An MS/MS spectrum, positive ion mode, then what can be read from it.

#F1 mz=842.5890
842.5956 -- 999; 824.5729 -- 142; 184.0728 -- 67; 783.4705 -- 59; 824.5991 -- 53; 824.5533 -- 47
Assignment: Best ion formula, uncertain: C46H85NO10P+. A better scan would help confirm this. It comes off at 268 s.

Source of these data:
Sample: run type: pooled QC
Study: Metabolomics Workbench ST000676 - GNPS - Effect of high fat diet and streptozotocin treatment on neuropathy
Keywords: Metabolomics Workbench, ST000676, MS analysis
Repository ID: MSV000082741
